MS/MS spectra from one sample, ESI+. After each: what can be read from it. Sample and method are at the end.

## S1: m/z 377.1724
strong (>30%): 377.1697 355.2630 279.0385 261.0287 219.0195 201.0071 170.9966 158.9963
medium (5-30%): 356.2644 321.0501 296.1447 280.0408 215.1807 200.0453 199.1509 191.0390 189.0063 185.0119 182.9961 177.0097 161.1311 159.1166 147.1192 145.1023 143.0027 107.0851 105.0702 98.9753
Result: By mass alone: 159.1166 C12H15+, 107.0851 C8H11+, 105.0702 C8H9+. Elutes at 294 s.

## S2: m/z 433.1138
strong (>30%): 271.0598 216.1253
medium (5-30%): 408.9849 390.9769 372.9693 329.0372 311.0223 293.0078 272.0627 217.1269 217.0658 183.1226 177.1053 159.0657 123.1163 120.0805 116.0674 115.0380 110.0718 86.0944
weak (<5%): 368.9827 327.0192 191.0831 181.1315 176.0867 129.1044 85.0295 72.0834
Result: Assigned ions: 271.0598 C15H11O5+, 159.0657 C7H11O4+. Ion formula probably C21H21O10+. Elutes at 216 s.

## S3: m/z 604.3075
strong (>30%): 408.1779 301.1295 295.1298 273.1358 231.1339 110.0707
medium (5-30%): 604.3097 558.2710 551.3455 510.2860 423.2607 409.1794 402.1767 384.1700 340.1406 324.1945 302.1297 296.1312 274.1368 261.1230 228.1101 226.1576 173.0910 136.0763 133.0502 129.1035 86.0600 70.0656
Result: By mass alone: 136.0763 C8H10NO+, 133.0502 C5H9O4+, 86.0600 C4H8NO+, 70.0656 C4H8N+. Elutes at 163 s.

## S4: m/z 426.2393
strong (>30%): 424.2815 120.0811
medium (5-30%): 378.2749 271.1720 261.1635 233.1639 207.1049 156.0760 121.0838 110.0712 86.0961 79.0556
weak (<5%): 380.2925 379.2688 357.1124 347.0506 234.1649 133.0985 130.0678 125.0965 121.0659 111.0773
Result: By mass alone: 120.0811 C8H10N+, 110.0712 C5H8N3+, 86.0961 C5H12N+. Elutes at 241 s.

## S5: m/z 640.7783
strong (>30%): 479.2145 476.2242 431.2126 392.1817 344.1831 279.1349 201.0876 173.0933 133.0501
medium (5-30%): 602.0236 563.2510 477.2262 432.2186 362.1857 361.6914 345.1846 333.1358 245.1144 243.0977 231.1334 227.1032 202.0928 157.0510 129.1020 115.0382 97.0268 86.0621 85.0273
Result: By mass alone: 157.0510 C8H5N4+, 133.0501 C5H9O4+, 129.1020 C6H13N2O+. Elutes at 148 s.

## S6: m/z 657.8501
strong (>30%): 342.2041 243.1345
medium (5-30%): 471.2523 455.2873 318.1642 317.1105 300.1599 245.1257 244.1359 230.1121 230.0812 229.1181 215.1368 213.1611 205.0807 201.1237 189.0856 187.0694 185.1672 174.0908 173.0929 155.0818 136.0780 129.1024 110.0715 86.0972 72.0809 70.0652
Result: By mass alone: 155.0818 C7H11N2O2+, 129.1024 C6H13N2O+, 110.0715 C5H8N3+, 72.0809 C4H10N+, 70.0652 C4H8N+. Elutes at 201 s.

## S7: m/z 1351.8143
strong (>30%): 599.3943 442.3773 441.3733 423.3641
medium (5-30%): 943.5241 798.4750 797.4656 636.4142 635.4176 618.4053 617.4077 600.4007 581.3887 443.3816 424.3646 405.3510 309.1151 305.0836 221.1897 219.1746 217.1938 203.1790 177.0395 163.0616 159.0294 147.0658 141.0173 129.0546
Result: By mass alone: 159.0294 C6H7O5+, 147.0658 C6H11O4+, 129.0546 C6H9O3+. Elutes at 324 s.

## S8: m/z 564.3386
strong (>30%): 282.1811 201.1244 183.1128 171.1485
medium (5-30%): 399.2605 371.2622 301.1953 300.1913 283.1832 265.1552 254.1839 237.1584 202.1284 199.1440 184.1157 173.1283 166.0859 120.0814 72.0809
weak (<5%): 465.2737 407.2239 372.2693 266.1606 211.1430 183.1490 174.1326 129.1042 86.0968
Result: By mass alone: 173.1283 C8H17N2O2+, 120.0814 C8H10N+, 72.0809 C4H10N+. Elutes at 227 s.

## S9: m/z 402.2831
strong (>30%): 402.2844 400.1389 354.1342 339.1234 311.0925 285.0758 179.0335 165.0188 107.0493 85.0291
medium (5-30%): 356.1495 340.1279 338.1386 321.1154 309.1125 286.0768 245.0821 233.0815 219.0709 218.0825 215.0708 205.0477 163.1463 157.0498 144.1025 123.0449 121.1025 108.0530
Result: By mass alone: 157.0498 C7H9O4+, 144.1025 C7H14NO2+, 107.0493 C7H7O+. Elutes at 221 s.

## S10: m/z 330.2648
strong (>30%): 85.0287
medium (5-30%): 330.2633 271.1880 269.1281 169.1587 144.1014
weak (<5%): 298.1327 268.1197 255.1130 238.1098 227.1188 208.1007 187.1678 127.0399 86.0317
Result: Ion formula probably C18H36NO4+. This scan alone may not settle the call. Elutes at 314 s.

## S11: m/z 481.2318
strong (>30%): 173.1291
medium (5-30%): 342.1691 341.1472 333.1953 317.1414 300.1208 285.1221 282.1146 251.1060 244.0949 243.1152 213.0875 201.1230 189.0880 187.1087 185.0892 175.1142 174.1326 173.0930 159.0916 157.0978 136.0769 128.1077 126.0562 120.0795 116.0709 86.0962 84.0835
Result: By mass alone: 173.1291 C8H17N2O2+, 159.0916 C10H11N2+, 157.0978 C7H13N2O2+, 116.0709 C5H10NO2+, 86.0962 C5H12N+. Elutes at 190 s.

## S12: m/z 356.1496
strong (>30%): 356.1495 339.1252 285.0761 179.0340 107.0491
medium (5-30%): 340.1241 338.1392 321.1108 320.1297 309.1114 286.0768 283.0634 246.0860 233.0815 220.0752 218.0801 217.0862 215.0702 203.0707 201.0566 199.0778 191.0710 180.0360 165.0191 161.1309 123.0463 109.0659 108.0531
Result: Main product ions: 285.0761 C16H13O5+, 179.0340 C9H7O4+, 107.0491 C7H7O+. C20H22NO5+; most likely C20H21NO5 as [M+H]+. No structure assigned. Elutes at 229 s.
Structure candidates for C20H21NO5 [M+H]+, most likely first: O=C1c2c(cc(O)c(C3CCCCN3)c2O)OCC1c1ccc(O)cc1 (in silico) 0.11 | O=c1cc(C2C=CC(O)=CC2)oc2cc(O)c(C3CCCCN3)c(O)c12 (in silico) 0.03 | something else 0.86

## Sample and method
Organism: Acinonyx jubatus
Acquired on: maXis
Method: C18 positive ESI maXis
Material: feces
Treatment: original diet (Special Beef)
Health: healthy
Data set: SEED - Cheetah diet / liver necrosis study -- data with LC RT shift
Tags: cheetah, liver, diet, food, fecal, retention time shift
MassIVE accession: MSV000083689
